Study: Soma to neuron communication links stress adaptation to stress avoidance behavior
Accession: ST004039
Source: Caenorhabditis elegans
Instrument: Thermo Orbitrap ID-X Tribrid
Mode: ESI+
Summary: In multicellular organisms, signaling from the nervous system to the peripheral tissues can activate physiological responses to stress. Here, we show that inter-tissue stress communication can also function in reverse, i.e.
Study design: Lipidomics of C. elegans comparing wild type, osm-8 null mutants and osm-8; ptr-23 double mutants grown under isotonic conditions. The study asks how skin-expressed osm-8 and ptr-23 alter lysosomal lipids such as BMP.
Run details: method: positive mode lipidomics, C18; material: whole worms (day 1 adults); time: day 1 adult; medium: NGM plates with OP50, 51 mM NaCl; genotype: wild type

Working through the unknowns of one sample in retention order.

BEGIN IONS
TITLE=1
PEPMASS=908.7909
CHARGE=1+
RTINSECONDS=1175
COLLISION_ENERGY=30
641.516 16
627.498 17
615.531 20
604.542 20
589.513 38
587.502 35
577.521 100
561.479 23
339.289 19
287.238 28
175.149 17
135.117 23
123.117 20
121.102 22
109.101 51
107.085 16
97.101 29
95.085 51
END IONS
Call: Fragments with one fitting formula: 123.117 C9H15+, 109.101 C8H13+, 107.085 C8H11+, 97.101 C7H13+, 95.085 C7H11+.

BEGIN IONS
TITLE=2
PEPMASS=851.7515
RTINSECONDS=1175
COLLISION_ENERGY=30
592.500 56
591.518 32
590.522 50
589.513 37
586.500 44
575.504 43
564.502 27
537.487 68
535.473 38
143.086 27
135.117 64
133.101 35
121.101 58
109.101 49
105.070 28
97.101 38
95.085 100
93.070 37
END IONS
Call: Ion formula probably C52H100NO7+.

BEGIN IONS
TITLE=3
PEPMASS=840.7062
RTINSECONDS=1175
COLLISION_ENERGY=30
563.503 61 C36H67O4+
523.480 42
521.449 57
520.446 100 C33H60O4+•
489.989 28
201.164 46
197.081 30 C10H13O4+
161.133 35 C12H17+
159.117 28 C12H15+
135.117 42 C10H15+
131.085 45 C10H11+
123.116 30 C9H15+
121.101 45 C9H13+
119.085 30 C9H11+
109.101 58 C8H13+
105.070 34 C8H9+
97.101 42 C7H13+
95.086 83 C7H11+
END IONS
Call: Ion formula probably C53H94NO6+.

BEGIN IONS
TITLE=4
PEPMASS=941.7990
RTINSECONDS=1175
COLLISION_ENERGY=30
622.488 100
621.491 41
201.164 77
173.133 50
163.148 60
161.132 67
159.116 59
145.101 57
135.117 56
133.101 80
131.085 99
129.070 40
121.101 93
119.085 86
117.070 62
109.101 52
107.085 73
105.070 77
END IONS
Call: Fragments with one fitting formula: 173.133 C13H17+, 135.117 C10H15+, 131.085 C10H11+, 129.070 C10H9+, 121.101 C9H13+, 119.085 C9H11+, 117.070 C9H9+, 109.101 C8H13+, 107.085 C8H11+, 105.070 C8H9+. The spectrum may be mixed.

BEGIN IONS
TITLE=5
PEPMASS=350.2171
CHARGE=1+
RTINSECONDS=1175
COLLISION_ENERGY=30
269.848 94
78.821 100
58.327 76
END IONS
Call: Ion formula probably C16H32NO7+. Another ion of the same compound would help confirm this. Much of the strong signal is not assigned to this ion.

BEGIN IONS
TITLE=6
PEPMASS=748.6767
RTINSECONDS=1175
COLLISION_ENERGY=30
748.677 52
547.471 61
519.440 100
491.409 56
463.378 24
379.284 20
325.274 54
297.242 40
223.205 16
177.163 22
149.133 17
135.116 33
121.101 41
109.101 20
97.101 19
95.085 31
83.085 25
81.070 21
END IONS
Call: Fragments with one fitting formula: 149.133 C11H17+, 135.116 C10H15+, 121.101 C9H13+, 109.101 C8H13+, 97.101 C7H13+, 95.085 C7H11+, 83.085 C6H11+, 81.070 C6H9+. The spectrum may be mixed.

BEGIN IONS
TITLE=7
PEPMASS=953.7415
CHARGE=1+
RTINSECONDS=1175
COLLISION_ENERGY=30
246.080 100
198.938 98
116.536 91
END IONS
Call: Ion formula probably C62H98NO6+. The selected precursor is its M+1 isotope peak. The spectrum may be mixed.

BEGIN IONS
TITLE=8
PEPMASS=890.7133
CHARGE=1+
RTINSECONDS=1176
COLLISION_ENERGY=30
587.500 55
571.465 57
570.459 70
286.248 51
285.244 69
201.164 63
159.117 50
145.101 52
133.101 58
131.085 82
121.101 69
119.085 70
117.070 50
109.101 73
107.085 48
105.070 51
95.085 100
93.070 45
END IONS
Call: Fragments with one fitting formula: 159.117 C12H15+, 145.101 C11H13+, 131.085 C10H11+, 121.101 C9H13+, 119.085 C9H11+, 117.070 C9H9+, 109.101 C8H13+, 107.085 C8H11+, 105.070 C8H9+, 95.085 C7H11+, 93.070 C7H9+.

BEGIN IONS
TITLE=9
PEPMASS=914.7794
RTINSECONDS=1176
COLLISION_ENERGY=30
595.472 100
311.258 96 C19H35O3+
267.211 26 C20H27+
201.163 76 C15H21+
173.132 31 C13H17+
159.117 45 C12H15+
147.117 26 C11H15+
145.101 48 C11H13+
135.117 30 C10H15+
133.101 43 C10H13+
131.085 71 C10H11+
129.070 26 C10H9+
121.101 50 C9H13+
119.085 58 C9H11+
117.070 58 C9H9+
109.101 30 C8H13+
107.085 36 C8H11+
105.070 42 C8H9+
END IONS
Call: Ion formula probably C57H104NO7+. This scan alone may not settle the call. The spectrum may be mixed.

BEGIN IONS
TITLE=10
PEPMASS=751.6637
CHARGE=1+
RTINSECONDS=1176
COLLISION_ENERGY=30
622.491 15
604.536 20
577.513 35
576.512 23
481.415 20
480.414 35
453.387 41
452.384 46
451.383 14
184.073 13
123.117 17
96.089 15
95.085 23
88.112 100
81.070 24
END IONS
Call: Ion formula C46H88NO6+; adduct and structure open. The selected precursor is its M+1 isotope peak.

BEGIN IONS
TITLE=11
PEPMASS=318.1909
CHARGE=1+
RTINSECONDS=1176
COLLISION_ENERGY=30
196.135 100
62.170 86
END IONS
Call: Ion formula probably C15H28NO6+. This scan alone may not settle the call.

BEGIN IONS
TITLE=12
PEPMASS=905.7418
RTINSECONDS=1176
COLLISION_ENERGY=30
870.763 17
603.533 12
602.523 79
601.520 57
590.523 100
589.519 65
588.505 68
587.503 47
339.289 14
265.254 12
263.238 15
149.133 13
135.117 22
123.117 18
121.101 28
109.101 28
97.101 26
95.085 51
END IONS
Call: Ion formula probably C58H98NO6+. The selected precursor is its M+1 isotope peak. The spectrum may be mixed.

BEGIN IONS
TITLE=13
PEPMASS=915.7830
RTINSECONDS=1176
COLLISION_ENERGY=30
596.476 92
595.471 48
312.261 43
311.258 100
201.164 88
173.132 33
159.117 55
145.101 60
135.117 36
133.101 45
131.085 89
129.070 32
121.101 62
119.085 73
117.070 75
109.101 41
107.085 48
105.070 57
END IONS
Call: Ion formula probably C57H104NO7+. The spectrum may be mixed.

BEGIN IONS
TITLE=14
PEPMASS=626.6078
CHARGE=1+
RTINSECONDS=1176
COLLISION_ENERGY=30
272.181 53
111.116 64 C8H15+
88.112 100
78.972 52
END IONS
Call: Ion formula probably C39H80NO4+.

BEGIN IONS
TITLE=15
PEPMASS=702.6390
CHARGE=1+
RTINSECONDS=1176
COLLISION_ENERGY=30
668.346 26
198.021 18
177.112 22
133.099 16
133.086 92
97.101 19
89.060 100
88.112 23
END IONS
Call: Fragments with one fitting formula: 133.086 C6H13O3+, 97.101 C7H13+, 89.060 C4H9O2+, 88.112 C5H14N+.
